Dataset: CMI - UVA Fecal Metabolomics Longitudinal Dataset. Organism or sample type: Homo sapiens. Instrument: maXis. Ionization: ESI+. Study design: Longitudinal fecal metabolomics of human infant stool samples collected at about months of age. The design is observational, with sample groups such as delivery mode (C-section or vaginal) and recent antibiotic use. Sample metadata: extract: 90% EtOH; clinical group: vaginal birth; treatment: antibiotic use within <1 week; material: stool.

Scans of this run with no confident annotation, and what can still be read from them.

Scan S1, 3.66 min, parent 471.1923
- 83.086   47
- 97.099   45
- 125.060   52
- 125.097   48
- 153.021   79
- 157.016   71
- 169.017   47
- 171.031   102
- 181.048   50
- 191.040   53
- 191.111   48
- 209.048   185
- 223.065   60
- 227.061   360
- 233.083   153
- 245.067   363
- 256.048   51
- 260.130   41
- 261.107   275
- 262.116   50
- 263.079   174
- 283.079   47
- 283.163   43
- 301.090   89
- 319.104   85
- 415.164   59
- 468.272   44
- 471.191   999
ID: Low-mass fragments fit 125.097 C8H13O+, 125.060 C7H9O2+, 83.086 C6H11+. No formula scored well. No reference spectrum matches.

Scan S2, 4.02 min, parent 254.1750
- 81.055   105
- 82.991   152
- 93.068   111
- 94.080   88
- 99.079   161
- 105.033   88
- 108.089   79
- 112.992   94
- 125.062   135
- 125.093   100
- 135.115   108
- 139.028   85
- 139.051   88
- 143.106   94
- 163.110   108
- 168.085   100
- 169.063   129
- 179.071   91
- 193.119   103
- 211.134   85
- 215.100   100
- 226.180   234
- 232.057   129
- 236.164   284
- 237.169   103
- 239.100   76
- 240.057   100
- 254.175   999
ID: Ion C14H24NO3+, likely [M+H]+ of C14H23NO3; structure open.

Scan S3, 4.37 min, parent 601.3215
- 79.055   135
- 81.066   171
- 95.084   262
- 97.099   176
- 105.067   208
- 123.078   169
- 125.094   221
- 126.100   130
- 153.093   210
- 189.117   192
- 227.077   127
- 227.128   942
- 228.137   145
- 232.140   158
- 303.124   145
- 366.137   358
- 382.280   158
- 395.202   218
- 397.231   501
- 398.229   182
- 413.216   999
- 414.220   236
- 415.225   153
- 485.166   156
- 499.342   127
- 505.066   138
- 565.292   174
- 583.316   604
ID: Best ion formula, uncertain: C30H49O12+. A better scan would help confirm this.

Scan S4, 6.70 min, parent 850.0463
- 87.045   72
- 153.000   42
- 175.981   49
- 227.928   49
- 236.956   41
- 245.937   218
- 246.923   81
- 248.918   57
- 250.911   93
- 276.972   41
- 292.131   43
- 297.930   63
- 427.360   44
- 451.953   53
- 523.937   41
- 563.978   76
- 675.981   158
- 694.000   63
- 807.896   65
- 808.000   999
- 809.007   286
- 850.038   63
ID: Precursor loses C3H6 to 808.000. Low-mass fragments fit 87.045 C4H7O2+. No formula scored well. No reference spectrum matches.

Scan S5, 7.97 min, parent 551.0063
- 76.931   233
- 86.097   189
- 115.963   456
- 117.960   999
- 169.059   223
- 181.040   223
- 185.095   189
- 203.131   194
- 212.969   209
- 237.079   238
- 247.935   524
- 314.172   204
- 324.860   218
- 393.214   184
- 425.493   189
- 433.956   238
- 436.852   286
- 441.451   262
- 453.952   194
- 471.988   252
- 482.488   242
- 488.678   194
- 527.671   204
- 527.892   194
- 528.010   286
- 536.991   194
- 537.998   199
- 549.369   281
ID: Low-mass fragments fit 86.097 C5H12N+. Often a marker: 86.097 (leucine or isoleucine immonium); isomers are possible. No formula scored well. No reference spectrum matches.

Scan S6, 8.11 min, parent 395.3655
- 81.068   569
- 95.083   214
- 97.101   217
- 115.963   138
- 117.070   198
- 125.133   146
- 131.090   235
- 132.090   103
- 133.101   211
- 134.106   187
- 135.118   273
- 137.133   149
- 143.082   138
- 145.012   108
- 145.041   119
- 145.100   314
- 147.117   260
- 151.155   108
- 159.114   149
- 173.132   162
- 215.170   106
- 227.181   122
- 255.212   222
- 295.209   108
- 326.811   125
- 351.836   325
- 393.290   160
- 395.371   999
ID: Low-mass fragments fit 173.132 C13H17+, 147.117 C11H15+, 137.133 C10H17+, 133.101 C10H13+, 125.133 C9H17+, 117.070 C9H9+, 97.101 C7H13+. No formula scored well. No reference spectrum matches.

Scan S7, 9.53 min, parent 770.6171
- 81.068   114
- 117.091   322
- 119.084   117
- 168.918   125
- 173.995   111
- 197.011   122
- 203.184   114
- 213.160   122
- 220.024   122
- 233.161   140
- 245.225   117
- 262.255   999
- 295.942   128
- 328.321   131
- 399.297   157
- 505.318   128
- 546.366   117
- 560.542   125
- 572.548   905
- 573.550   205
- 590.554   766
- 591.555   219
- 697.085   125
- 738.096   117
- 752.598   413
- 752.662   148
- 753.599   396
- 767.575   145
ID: Best ion formula, uncertain: C44H84NO9+.
